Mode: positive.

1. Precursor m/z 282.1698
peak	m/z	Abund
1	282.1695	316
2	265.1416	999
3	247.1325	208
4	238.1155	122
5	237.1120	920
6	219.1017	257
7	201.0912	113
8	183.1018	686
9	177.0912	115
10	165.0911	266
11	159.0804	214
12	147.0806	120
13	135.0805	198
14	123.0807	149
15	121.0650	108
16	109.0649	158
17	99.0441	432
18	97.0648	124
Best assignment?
Best ion formula, uncertain: C15H24NO4+. Elutes at 144 s.
Peak formulas, by exact mass: m/z 282.1695 precursor; m/z 247.1325 C15H19O3+ (loss of H2O + NH3); m/z 237.1120 C13H17O4+ (loss of C2H7N); m/z 219.1017 C13H15O3+ (loss of C2H9NO); m/z 201.0912 C13H13O2+ (loss of C2H11NO2); m/z 183.1018 C10H15O3+ (loss of C5H9NO); m/z 177.0912 C11H13O2+; m/z 165.0911 C10H13O2+; m/z 147.0806 C10H11O+; m/z 135.0805 C9H11O+; m/z 123.0807 C8H11O+; m/z 121.0650 C8H9O+; m/z 109.0649 C7H9O+; m/z 99.0441 C5H7O2+; m/z 97.0648 C6H9O+

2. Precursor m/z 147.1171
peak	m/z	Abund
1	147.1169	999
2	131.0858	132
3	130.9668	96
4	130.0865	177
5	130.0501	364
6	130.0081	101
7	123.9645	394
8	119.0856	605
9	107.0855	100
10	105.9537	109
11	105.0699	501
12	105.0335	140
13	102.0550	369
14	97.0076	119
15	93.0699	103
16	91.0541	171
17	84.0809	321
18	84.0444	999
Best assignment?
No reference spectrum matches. Formula: undetermined. Precursor loses C2H4 to 119.0856, C3H6 to 105.0699, C4H8 to 91.0541. Low-mass fragments fit 131.0858 C10H11+, 119.0856 C9H11+, 107.0855 C8H11+, 105.0699 C8H9+, 93.0699 C7H9+, 91.0541 C7H7+. Often a marker: 91.0541 (benzyl or tropylium); isomers are possible. Elutes at 155 s.

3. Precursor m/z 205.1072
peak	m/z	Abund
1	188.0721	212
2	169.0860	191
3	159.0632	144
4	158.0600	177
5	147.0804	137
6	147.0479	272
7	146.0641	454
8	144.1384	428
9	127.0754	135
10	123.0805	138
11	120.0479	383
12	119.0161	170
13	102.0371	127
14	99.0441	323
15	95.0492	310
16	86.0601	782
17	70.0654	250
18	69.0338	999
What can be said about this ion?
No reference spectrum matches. Formula: undetermined. Precursor loses 2 H2O to 169.0860. Low-mass fragments fit 127.0754 C7H11O2+, 99.0441 C5H7O2+, 86.0601 C4H8NO+, 70.0654 C4H8N+, 69.0338 C4H5O+. Often a marker: 70.0654 (proline immonium); isomers are possible. Elutes at 117 s.

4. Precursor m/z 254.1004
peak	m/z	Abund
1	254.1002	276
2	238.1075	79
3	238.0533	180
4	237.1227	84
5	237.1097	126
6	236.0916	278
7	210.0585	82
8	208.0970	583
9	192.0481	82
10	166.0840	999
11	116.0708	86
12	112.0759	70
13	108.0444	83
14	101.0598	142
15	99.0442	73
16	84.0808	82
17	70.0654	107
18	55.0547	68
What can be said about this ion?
Best ion formula, uncertain: C10H17NNaO5+. This ion alone may not settle the call. Elutes at 122 s.
Peak formulas, by exact mass: m/z 254.1002 precursor; m/z 166.0840 C7H13NNaO2+ (loss of C3H4O3); m/z 116.0708 C5H10NO2+; m/z 112.0759 C6H10NO+; m/z 108.0444 C6H6NO+; m/z 101.0598 C5H9O2+; m/z 99.0442 C5H7O2+; m/z 84.0808 C5H10N+; m/z 70.0654 C4H8N+; m/z 55.0547 C4H7+

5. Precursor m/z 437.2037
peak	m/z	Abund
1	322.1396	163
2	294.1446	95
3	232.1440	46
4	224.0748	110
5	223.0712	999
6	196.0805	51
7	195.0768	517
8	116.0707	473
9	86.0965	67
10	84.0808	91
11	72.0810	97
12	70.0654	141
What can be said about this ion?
Best ion formula, uncertain: C20H29N4O7+. Elutes at 131 s.
Peak formulas, by exact mass: m/z 322.1396 C15H20N3O5+; m/z 294.1446 C14H20N3O4+; m/z 232.1440 C13H18N3O+; m/z 223.0712 C10H11N2O4+; m/z 195.0768 C9H11N2O3+; m/z 116.0707 C5H10NO2+; m/z 86.0965 C5H12N+; m/z 84.0808 C5H10N+; m/z 72.0810 C4H10N+; m/z 70.0654 C4H8N+

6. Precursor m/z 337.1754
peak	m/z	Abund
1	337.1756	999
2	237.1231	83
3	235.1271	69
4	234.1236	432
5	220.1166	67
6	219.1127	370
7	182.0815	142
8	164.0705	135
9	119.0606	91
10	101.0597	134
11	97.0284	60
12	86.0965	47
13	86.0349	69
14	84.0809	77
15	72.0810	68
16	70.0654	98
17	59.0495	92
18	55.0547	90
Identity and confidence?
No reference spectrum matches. Formula: undetermined. Low-mass fragments fit 119.0606 C7H7N2+, 101.0597 C5H9O2+, 97.0284 C5H5O2+, 86.0965 C5H12N+, 84.0809 C5H10N+, 72.0810 C4H10N+, 70.0654 C4H8N+, 59.0495 C3H7O+, 55.0547 C4H7+. Often a marker: 84.0809 (lysine or pipecolate immonium), 70.0654 (proline immonium); isomers are possible. Elutes at 121 s.

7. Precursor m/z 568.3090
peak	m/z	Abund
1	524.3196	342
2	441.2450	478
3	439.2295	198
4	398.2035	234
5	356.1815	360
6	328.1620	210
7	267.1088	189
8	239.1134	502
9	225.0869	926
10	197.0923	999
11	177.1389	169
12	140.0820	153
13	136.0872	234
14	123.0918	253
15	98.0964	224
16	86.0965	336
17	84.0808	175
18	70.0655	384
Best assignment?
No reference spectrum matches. Formula: undetermined. Precursor loses CO2 to 524.3196. Low-mass fragments fit 140.0820 C6H10N3O+, 136.0872 C7H10N3+, 123.0918 C7H11N2+, 98.0964 C6H12N+, 86.0965 C5H12N+, 84.0808 C5H10N+, 70.0655 C4H8N+. Often a marker: 86.0965 (leucine or isoleucine immonium), 84.0808 (lysine or pipecolate immonium), 70.0655 (proline immonium); isomers are possible. Elutes at 135 s.

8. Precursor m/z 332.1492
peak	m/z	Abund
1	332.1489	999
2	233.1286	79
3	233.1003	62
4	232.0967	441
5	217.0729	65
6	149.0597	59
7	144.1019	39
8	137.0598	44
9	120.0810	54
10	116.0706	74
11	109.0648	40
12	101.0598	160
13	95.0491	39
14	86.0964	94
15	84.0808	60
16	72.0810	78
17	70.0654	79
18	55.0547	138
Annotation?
Likely formula C18H21NO5 ([M+H]+, ion C18H22NO5+). Elutes at 143 s.
Peak formulas, by exact mass: m/z 332.1489 precursor; m/z 232.0967 C13H14NO3+; m/z 217.0729 C12H11NO3+•; m/z 149.0597 C9H9O2+; m/z 144.1019 C7H14NO2+; m/z 137.0598 C8H9O2+; m/z 120.0810 C8H10N+; m/z 116.0706 C5H10NO2+; m/z 109.0648 C7H9O+; m/z 101.0598 C5H9O2+; m/z 95.0491 C6H7O+; m/z 86.0964 C5H12N+; m/z 84.0808 C5H10N+; m/z 72.0810 C4H10N+; m/z 70.0654 C4H8N+; m/z 55.0547 C4H7+
Ranked candidates for C18H21NO5 [M+H]+: Undulatine, COc1c2c(cc3c1OCO3)C13CCN(C2)C1CC(OC)C1OC13: 0.20; COc1c2c(cc3c1C14CCN(C3)C1CC(OC)C1OC14)OCO2: 0.13; none of these: 0.67

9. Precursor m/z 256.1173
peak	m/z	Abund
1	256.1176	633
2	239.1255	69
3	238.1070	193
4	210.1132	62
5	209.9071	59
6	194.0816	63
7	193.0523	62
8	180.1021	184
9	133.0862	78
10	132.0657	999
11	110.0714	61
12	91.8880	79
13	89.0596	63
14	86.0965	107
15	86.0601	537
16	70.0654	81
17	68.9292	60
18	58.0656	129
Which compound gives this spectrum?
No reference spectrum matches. Candidate ion formulas, none certain: C12H18NO5+ (67% of fragment height). If right, neutral C12H17NO5, [M+H]+. Under C12H18NO5+: peaks explained: 238.1070 C12H16NO4+, 210.1132 C11H16NO3+, 194.0816 C10H12NO3+, 180.1021 C10H14NO2+, 133.0862 C6H13O3+, 132.0657 C5H10NO3+, 89.0596 C4H9O2+, 86.0965 C5H12N+, 86.0601 C4H8NO+, 70.0654 C4H8N+, 58.0656 C3H8N+. Precursor loses H2O to 238.1070. Elutes at 103 s.

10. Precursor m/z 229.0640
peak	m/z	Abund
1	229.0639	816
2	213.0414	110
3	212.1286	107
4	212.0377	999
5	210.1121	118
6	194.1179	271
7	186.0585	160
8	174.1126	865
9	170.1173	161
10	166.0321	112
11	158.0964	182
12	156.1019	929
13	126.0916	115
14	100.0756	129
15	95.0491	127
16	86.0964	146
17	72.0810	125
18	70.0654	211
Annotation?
Best ion formula, uncertain: C9H13N2O3S+. The call may need more than this one scan. Elutes at 130 s.

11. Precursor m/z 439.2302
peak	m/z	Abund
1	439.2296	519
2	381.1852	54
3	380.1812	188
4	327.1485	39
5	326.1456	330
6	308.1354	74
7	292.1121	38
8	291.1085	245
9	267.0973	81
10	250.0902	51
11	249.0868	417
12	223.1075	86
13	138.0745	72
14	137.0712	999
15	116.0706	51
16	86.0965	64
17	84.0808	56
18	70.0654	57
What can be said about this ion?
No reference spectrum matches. Candidate ion formulas, none certain: C19H31N6O6+ (94% of fragment height). Low-mass fragments fit 137.0712 C7H9N2O+, 116.0706 C5H10NO2+, 86.0965 C5H12N+, 84.0808 C5H10N+, 70.0654 C4H8N+. Elutes at 148 s.

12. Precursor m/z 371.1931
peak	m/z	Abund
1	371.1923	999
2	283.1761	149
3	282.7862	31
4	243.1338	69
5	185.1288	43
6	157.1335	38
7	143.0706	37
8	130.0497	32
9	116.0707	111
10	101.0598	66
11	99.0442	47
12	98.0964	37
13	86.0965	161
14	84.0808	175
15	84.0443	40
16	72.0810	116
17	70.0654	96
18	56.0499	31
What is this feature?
Best ion formula, uncertain: C16H27N4O6+. The call may need more than this one scan. Elutes at 124 s.
Peak formulas, by exact mass: m/z 371.1923 precursor; m/z 283.1761 C13H23N4O3+ (loss of C3H4O3); m/z 243.1338 C11H19N2O4+; m/z 185.1288 C9H17N2O2+; m/z 157.1335 C8H17N2O+; m/z 143.0706 C7H11O3+; m/z 130.0497 C5H8NO3+; m/z 116.0707 C5H10NO2+; m/z 101.0598 C5H9O2+; m/z 99.0442 C5H7O2+; m/z 98.0964 C6H12N+; m/z 86.0965 C5H12N+; m/z 84.0808 C5H10N+; m/z 84.0443 C4H6NO+; m/z 72.0810 C4H10N+; m/z 70.0654 C4H8N+; m/z 56.0499 C3H6N+

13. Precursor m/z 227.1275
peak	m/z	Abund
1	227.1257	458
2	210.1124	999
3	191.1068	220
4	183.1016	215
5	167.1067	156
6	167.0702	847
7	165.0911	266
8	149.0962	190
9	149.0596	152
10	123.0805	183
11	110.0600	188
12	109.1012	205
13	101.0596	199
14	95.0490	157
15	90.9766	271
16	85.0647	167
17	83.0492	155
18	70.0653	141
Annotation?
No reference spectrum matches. Formula: undetermined. Precursor loses 2 H2O to 191.1068, C2H4O2 to 167.1067. Low-mass fragments fit 167.1067 C10H15O2+, 165.0911 C10H13O2+, 149.0962 C10H13O+, 123.0805 C8H11O+, 109.1012 C8H13+, 101.0596 C5H9O2+, 95.0490 C6H7O+, 85.0647 C5H9O+, 83.0492 C5H7O+, 70.0653 C4H8N+. Elutes at 108 s.

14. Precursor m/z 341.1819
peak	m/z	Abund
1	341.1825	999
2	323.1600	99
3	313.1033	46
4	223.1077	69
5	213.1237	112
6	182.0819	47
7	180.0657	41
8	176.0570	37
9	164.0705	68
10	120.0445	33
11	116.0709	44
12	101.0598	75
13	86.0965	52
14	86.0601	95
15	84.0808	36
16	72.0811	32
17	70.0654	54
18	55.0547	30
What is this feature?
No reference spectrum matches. Formula: undetermined. Low-mass fragments fit 116.0709 C5H10NO2+, 101.0598 C5H9O2+, 86.0965 C5H12N+, 86.0601 C4H8NO+, 84.0808 C5H10N+, 72.0811 C4H10N+, 70.0654 C4H8N+, 55.0547 C4H7+. Often a marker: 86.0965 (leucine or isoleucine immonium), 84.0808 (lysine or pipecolate immonium), 70.0654 (proline immonium); isomers are possible. Elutes at 128 s.

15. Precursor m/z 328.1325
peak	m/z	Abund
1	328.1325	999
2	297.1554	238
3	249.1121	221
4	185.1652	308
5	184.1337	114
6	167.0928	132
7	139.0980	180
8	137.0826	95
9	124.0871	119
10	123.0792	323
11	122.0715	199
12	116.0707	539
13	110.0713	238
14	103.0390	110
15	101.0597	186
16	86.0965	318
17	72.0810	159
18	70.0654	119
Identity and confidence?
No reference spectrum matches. Candidate ion formulas, none certain: C14H22N3O4S+ (81% of fragment height). Low-mass fragments fit 137.0826 C6H9N4+, 124.0871 C6H10N3+, 122.0715 C6H8N3+, 116.0707 C5H10NO2+, 110.0713 C5H8N3+, 103.0390 C4H7O3+, 101.0597 C5H9O2+, 86.0965 C5H12N+, 72.0810 C4H10N+, 70.0654 C4H8N+. Often a marker: 110.0713 (histidine immonium), 86.0965 (leucine or isoleucine immonium), 70.0654 (proline immonium); isomers are possible. Elutes at 120 s.

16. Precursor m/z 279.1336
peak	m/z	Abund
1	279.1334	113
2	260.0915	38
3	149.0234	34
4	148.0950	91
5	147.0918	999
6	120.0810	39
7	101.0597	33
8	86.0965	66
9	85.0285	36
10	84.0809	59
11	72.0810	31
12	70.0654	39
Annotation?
[M+H]+ of C14H18N2O4, probably alpha-ribazole, Cc1cc2ncn(C3OC(CO)C(O)C3O)c2cc1C. Elutes at 123 s.
Peak formulas, by exact mass: m/z 279.1334 precursor; m/z 147.0918 C9H11N2+ from *n1cnc2cc(C)c(C)cc21; m/z 86.0965 C5H12N+; m/z 84.0809 C5H10N+
Ranked candidates for C14H18N2O4 [M+H]+: alpha-ribazole, Cc1cc2ncn(C3OC(CO)C(O)C3O)c2cc1C: 0.78; none of these: 0.22

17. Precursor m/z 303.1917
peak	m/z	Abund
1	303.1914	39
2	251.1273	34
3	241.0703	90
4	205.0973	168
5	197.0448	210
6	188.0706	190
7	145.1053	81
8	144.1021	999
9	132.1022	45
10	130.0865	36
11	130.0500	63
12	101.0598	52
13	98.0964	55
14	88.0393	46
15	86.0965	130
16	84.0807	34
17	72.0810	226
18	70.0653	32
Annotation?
Likely formula C14H26N2O5 ([M+H]+, ion C14H27N2O5+). This scan alone may not settle the call. Elutes at 141 s.
Peak formulas, by exact mass: m/z 303.1914 precursor; m/z 205.0973 C11H13N2O2+ (loss of C3H14O3); m/z 144.1021 C7H14NO2+; m/z 132.1022 C6H14NO2+; m/z 130.0500 C5H8NO3+; m/z 101.0598 C5H9O2+; m/z 98.0964 C6H12N+; m/z 88.0393 C3H6NO2+; m/z 86.0965 C5H12N+; m/z 72.0810 C4H10N+

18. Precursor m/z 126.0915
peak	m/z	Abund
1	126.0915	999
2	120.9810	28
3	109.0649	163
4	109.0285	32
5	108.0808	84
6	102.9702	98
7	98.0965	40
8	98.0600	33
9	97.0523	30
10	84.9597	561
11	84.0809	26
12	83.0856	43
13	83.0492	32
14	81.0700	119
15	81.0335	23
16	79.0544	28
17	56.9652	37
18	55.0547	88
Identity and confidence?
Ion formula C7H12NO+; adduct and structure open. Elutes at 143 s.

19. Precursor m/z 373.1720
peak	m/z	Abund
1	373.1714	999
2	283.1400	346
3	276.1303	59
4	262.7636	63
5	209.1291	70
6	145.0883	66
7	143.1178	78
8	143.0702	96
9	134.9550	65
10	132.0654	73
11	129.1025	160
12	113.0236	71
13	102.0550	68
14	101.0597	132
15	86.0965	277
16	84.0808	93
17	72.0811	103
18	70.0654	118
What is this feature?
Best ion formula, uncertain: C15H25N4O7+. The call may need more than this one scan. Elutes at 107 s.
Peak formulas, by exact mass: m/z 373.1714 precursor; m/z 283.1400 C12H19N4O4+ (loss of C3H6O3); m/z 209.1291 C11H17N2O2+; m/z 145.0883 C10H11N+•; m/z 143.1178 C7H15N2O+; m/z 143.0702 C7H11O3+; m/z 132.0654 C5H10NO3+; m/z 129.1025 C6H13N2O+; m/z 113.0236 C5H5O3+; m/z 102.0550 C4H8NO2+; m/z 101.0597 C5H9O2+; m/z 86.0965 C5H12N+; m/z 84.0808 C5H10N+; m/z 72.0811 C4H10N+; m/z 70.0654 C4H8N+
Ranked candidates for C15H24N4O7 [M+H]+: PyroGlu-Asp-Lys, NCCCCC(NC(=O)C(CC(=O)O)NC(=O)C1CCC(=O)N1)C(=O)O: 0.11; none of these: 0.89

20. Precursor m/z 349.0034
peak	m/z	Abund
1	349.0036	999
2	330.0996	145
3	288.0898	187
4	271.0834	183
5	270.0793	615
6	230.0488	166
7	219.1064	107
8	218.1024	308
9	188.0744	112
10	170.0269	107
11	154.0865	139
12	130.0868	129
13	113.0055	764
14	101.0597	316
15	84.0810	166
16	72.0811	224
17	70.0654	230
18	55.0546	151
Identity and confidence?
Best ion formula, uncertain: C11H10N4NaO4S2+. This ion alone may not settle the call. Elutes at 114 s.

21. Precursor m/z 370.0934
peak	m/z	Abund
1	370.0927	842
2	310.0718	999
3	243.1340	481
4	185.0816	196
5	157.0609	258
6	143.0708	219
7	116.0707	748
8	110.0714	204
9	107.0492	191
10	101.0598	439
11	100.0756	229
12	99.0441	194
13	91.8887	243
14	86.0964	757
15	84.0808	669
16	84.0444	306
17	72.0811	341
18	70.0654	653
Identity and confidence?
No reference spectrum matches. Formula: undetermined. Precursor loses C2H4O2 to 310.0718. Low-mass fragments fit 157.0609 C6H9N2O3+, 116.0707 C5H10NO2+, 110.0714 C5H8N3+, 107.0492 C7H7O+, 101.0598 C5H9O2+, 100.0756 C5H10NO+, 99.0441 C5H7O2+, 86.0964 C5H12N+, 84.0808 C5H10N+, 84.0444 C4H6NO+, 72.0811 C4H10N+, 70.0654 C4H8N+. Often a marker: 110.0714 (histidine immonium), 86.0964 (leucine or isoleucine immonium), 84.0808 (lysine or pipecolate immonium); isomers are possible. Elutes at 121 s.

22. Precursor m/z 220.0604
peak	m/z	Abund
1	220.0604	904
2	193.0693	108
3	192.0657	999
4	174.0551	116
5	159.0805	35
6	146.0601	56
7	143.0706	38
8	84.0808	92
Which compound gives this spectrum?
[M+H]+ of C11H9NO4; best candidate, uncertain: 4-hydroxy-8-methoxyquinoline-2-carboxylic acid, COc1cccc2c(O)cc(C(=O)O)nc12. Elutes at 143 s.
Peak formulas, by exact mass: m/z 220.0604 precursor; m/z 192.0657 C10H10NO3+ (loss of CO); m/z 174.0551 C10H8NO2+ (loss of CH2O2); m/z 146.0601 C9H8NO+ (loss of C2H2O3)
Ranked candidates for C11H9NO4 [M+H]+: 4-hydroxy-8-methoxyquinoline-2-carboxylic acid, COc1cccc2c(O)cc(C(=O)O)nc12: 0.54; none of these: 0.46

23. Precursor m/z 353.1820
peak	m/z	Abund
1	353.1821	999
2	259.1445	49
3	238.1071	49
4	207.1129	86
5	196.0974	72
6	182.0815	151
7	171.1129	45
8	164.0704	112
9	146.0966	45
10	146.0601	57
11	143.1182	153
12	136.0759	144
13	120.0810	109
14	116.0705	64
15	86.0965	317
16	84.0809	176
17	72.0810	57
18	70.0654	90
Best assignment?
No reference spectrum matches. Candidate ion formulas, none certain: C16H25N4O5+ (100% of fragment height). If right, neutral C16H24N4O5, [M+H]+. Under C16H25N4O5+: peaks explained: 259.1445 C15H19N2O2+, 238.1071 C12H16NO4+, 207.1129 C11H15N2O2+, 196.0974 C10H14NO3+, 182.0815 C9H12NO3+, 171.1129 C8H15N2O2+, 164.0704 C9H10NO2+, 146.0966 C10H12N+, 146.0601 C9H8NO+, 143.1182 C7H15N2O+, 136.0759 C8H10NO+, 120.0810 C8H10N+, 116.0705 C5H10NO2+, 86.0965 C5H12N+, 84.0809 C5H10N+, 72.0810 C4H10N+, 70.0654 C4H8N+. Elutes at 126 s.

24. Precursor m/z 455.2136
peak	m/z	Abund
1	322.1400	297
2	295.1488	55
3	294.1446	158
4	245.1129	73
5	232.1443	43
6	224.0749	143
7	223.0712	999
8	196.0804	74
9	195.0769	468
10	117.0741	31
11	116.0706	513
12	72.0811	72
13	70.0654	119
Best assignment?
Best ion formula, uncertain: C20H31N4O8+. This ion alone may not settle the call. Elutes at 113 s.
Peak formulas, by exact mass: m/z 322.1400 C15H20N3O5+; m/z 294.1446 C14H20N3O4+; m/z 245.1129 C10H17N2O5+; m/z 232.1443 C13H18N3O+; m/z 223.0712 C10H11N2O4+; m/z 195.0769 C9H11N2O3+; m/z 116.0706 C5H10NO2+; m/z 72.0811 C4H10N+; m/z 70.0654 C4H8N+

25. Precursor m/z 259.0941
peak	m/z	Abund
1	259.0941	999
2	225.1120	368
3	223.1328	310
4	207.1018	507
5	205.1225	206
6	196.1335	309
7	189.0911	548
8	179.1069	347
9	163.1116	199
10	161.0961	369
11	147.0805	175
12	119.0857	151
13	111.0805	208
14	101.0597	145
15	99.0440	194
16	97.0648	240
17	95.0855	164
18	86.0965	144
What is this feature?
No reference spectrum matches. Formula: undetermined. Low-mass fragments fit 163.1116 C11H15O+, 119.0857 C9H11+, 111.0805 C7H11O+, 101.0597 C5H9O2+, 99.0440 C5H7O2+, 97.0648 C6H9O+, 95.0855 C7H11+, 86.0965 C5H12N+. Often a marker: 86.0965 (leucine or isoleucine immonium); isomers are possible. Elutes at 147 s.

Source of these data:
Source: Homo sapiens
Acquired on: Q Exactive
Material: stool
Clinical group: schizophrenia
Method: positive mode, Q Exactive
Project: Schizophrenia and aging study
Keywords: Metabolomics, Stool, LC/MS
